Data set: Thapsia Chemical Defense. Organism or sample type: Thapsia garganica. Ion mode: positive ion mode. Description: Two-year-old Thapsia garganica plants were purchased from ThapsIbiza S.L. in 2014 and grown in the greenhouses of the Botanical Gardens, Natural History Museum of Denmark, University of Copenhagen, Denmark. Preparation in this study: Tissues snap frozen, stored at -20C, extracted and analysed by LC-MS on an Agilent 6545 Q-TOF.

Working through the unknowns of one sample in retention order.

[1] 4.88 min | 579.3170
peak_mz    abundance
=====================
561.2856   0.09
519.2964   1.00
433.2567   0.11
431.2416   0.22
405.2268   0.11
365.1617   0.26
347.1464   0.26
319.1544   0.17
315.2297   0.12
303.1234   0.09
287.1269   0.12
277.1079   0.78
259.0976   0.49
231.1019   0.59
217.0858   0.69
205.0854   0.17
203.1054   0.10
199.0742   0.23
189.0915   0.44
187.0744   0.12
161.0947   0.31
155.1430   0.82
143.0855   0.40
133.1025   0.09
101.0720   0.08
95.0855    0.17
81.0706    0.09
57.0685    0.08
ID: Likely formula C31H46O10 ([M+H]+, ion C31H47O10+). Confidence 0.75.
Peak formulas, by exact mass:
  81.0706 C6H9+
  95.0855 C7H11+
  143.0855 C11H11+
  155.1430 C10H19O+
  161.0947 C11H13O+
  187.0744 C12H11O2+
  189.0915 C12H13O2+
  199.0742 C13H11O2+
  203.1054 C13H15O2+
  205.0854 C12H13O3+
  217.0858 C13H13O3+
  231.1019 C14H15O3+
  259.0976 C15H15O4+
  277.1079 C15H17O5+
  287.1269 C17H19O4+
  303.1234 C17H19O5+
  315.2297 C21H31O2+
  319.1544 C18H23O5+
  347.1464 C19H23O6+
  405.2268 C23H33O6+
  431.2416 C25H35O6+
  433.2567 C25H37O6+
  519.2964 C29H43O8+ loss of C2H4O2

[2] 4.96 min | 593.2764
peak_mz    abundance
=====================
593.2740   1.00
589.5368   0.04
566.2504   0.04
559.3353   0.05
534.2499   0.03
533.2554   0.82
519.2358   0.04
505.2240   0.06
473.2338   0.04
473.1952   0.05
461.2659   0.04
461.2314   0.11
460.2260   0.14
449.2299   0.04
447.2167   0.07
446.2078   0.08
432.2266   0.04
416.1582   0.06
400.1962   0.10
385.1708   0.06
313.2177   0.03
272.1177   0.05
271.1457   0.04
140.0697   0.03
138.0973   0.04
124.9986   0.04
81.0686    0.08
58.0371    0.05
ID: Ion formula probably C35H37N4O5+. Confidence 0.72.
Peak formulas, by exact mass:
  81.0686 C6H9+
  124.9986 C4HN2O3+
  140.0697 C7H10NO2+
  271.1457 C21H19+
  272.1177 C18H14N3+
  385.1708 C28H21N2+
  400.1962 C22H28N2O5+•
  416.1582 C24H22N3O4+
  432.2266 C26H30N3O3+
  447.2167 C29H27N4O+
  460.2260 C32H30NO2+
  473.1952 C30H25N4O2+
  505.2240 C31H29N4O3+ loss of C4H8O2
  519.2358 C32H31N4O3+ loss of C3H6O2
  533.2554 C33H33N4O3+ loss of C2H4O2
  593.2740 C35H37N4O5+ (precursor)

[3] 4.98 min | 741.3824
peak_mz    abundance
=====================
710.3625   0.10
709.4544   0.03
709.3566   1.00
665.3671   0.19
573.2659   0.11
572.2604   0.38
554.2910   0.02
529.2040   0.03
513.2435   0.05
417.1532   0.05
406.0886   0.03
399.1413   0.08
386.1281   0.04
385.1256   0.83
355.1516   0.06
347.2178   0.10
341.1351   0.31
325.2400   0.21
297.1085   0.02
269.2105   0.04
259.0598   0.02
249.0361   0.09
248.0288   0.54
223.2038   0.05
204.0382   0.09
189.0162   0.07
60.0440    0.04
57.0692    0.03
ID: Ion formula probably C39H58NaO12+. Confidence 0.66.
Peak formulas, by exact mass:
  189.0162 C8H6NaO4+
  248.0288 C10H9NaO6+•
  249.0361 C10H10NaO6+
  269.2105 C16H29O3+
  347.2178 C19H32NaO4+
  709.3566 C38H54NaO11+ loss of CH4O

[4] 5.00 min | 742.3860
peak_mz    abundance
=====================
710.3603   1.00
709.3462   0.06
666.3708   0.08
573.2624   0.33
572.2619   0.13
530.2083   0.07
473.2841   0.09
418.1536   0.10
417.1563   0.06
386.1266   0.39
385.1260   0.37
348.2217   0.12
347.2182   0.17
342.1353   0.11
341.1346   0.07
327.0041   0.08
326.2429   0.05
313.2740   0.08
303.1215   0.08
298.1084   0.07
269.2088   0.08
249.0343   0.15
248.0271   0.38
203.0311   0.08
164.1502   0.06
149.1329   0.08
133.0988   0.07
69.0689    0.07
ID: Losses from the precursor: CH4O to 710.3603. Small ions: 149.1329 C11H17+, 69.0689 C5H9+. Formula: undetermined. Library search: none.

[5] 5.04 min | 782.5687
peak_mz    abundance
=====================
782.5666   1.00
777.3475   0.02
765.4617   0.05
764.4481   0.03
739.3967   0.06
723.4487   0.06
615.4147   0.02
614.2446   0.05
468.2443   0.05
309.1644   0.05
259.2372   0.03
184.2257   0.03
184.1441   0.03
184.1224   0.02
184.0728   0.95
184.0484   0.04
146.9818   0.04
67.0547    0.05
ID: Likely formula C44H80NO8P ([M+H]+, ion C44H81NO8P+). Confidence 0.86.
Peak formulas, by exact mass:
  67.0547 C5H7+
  184.0728 C5H15NO4P+
  309.1644 C24H21+
  782.5666 C44H81NO8P+ (precursor)

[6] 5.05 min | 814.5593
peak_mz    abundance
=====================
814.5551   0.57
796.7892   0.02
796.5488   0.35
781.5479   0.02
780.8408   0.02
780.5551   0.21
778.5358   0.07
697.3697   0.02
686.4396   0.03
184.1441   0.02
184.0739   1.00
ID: Ion formula probably C44H81NO10P+. Confidence 0.83.
Peak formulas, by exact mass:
  184.0739 C5H15NO4P+
  778.5358 C44H77NO8P+ loss of 2 H2O
  796.5488 C44H79NO9P+ loss of H2O
  814.5551 C44H81NO10P+ (precursor)

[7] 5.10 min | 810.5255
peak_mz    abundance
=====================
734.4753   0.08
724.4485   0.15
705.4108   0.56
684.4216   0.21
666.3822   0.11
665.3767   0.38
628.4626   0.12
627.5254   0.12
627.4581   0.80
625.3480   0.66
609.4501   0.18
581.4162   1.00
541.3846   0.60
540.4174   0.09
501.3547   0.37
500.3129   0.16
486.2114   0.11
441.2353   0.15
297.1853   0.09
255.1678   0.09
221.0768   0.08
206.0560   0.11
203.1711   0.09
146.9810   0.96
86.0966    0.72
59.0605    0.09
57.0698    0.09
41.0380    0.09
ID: Tentatively the lipid PS 36:2 (C42H78NO10P, [M+Na]+). Another ion of the same compound would help confirm this. Confidence 0.68.
Peak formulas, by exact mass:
  41.0380 C3H5+
  57.0698 C4H9+
  86.0966 C5H12N+
  146.9810 C2H5NaO4P+
  221.0768 C10H14NaO4+
  297.1853 C20H25O2+
  625.3480 C31H55NaO9P+
  665.3767 C34H59NaO9P+

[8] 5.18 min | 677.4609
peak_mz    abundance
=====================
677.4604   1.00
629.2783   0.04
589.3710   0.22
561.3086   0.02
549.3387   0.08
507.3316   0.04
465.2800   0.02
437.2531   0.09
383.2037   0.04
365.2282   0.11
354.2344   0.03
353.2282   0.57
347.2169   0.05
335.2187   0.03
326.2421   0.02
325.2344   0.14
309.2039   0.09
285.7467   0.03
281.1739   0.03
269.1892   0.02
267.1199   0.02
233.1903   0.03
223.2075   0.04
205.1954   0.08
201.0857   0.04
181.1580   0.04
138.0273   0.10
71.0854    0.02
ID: Tentative formulas, best first: C37H66NaO9+ (86% of fragment height). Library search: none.

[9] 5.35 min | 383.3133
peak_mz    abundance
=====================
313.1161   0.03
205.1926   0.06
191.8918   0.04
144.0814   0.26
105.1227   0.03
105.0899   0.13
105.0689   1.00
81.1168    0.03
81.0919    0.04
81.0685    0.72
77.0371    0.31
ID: Small ions: 144.0814 C10H10N+, 105.0899 C5H13O2+, 105.0689 C8H9+. Formula: undetermined. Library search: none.

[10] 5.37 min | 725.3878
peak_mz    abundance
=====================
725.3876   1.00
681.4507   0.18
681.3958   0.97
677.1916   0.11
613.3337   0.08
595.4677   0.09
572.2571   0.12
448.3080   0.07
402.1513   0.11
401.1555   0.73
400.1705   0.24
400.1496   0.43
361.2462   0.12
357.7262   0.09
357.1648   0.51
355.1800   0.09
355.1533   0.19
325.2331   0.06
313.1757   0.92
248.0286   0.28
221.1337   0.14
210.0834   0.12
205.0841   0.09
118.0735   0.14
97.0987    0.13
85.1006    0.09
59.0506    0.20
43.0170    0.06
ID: Losses from the precursor: CO2 to 681.3958. Small ions: 85.1006 C6H13+, 43.0170 C2H3O+. Formula: undetermined. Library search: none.

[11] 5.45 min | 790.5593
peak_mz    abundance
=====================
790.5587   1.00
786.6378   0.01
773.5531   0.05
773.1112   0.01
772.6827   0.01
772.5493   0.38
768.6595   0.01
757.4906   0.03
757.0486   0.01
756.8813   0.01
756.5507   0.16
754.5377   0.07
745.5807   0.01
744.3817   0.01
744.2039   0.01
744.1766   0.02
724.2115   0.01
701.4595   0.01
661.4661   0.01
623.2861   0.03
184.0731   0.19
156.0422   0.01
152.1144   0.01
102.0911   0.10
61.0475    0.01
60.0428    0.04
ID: Ion formula probably C42H81NO10P+. Confidence 0.69.
Peak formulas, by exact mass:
  102.0911 C5H12NO+
  184.0731 C5H15NO4P+
  754.5377 C42H77NO8P+ loss of 2 H2O
  772.5493 C42H79NO9P+ loss of H2O
  790.5587 C42H81NO10P+ (precursor)

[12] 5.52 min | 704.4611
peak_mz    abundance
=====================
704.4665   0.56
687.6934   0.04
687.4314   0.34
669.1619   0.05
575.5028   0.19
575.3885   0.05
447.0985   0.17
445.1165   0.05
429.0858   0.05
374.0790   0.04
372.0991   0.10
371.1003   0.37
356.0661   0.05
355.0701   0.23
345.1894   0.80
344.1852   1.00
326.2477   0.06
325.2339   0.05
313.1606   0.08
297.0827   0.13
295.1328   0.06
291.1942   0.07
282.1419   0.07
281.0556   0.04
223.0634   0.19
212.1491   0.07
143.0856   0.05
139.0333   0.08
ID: Losses from the precursor: NH3 to 687.4314. Small ions: 143.0856 C11H11+. Formula: undetermined. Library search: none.

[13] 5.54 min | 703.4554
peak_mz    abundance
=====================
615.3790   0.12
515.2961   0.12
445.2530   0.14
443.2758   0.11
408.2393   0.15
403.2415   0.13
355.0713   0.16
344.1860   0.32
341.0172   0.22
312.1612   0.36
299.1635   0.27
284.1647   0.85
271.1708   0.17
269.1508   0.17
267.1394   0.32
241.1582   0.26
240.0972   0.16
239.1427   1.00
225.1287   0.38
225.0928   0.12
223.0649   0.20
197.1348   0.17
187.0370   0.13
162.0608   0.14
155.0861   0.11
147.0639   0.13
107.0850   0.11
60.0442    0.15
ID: Small ions: 155.0861 C12H11+, 107.0850 C8H11+, 60.0442 C2H6NO+. Formula: undetermined. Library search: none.

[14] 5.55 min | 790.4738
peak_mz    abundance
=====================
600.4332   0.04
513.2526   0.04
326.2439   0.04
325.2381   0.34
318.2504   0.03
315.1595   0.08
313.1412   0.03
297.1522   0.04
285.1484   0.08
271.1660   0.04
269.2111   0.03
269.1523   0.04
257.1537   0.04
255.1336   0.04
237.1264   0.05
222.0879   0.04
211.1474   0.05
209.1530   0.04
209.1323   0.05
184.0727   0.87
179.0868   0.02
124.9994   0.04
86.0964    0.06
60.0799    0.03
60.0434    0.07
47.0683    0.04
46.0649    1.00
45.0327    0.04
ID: Small ions: 86.0964 C5H12N+, 60.0434 C2H6NO+, 46.0649 C2H8N+. Formula: undetermined. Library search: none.

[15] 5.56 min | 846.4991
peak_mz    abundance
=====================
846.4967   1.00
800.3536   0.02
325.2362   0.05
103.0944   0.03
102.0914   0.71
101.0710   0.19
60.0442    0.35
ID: Small ions: 101.0710 C4H9N2O+, 60.0442 C2H6NO+. Formula: undetermined. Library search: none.

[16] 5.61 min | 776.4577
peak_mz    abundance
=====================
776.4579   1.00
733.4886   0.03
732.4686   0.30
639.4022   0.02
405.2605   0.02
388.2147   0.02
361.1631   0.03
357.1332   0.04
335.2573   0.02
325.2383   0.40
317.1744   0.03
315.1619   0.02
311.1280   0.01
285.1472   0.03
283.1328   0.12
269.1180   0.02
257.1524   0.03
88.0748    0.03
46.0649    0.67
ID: Losses from the precursor: CO2 to 732.4686. Small ions: 46.0649 C2H8N+. Formula: undetermined. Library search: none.

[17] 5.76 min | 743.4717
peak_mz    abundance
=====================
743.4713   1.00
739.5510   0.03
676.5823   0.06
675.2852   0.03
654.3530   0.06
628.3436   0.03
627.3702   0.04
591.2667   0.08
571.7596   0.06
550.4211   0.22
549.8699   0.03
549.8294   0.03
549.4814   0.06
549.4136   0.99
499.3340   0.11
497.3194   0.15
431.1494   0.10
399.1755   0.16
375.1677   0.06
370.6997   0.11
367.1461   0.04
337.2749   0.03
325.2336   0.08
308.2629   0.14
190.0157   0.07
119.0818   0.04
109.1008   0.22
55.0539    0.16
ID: Small ions: 109.1008 C8H13+, 55.0539 C4H7+. Formula: undetermined. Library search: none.

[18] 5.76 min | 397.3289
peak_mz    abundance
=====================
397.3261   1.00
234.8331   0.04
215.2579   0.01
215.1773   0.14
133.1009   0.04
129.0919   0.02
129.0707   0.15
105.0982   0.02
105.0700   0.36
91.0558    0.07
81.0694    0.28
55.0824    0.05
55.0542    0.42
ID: Small ions: 133.1009 C10H13+, 105.0700 C8H9+, 81.0694 C6H9+, 55.0542 C4H7+. Tentative formulas, best first: C24H45O4+ (50% of fragment height); C22H46NaO4+ (60% of fragment height). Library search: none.

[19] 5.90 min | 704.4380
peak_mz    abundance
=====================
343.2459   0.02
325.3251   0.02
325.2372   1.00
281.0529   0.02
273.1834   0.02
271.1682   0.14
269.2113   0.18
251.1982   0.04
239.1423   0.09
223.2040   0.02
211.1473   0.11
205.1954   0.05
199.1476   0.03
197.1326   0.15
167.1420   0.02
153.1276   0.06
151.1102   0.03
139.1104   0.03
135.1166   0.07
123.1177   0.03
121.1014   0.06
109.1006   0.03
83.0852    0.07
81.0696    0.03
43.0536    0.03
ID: Small ions: 153.1276 C10H17O+, 135.1166 C10H15+, 121.1014 C9H13+, 83.0852 C6H11+. Tentative formulas, best first: C39H62NO10+ (94% of fragment height). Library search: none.
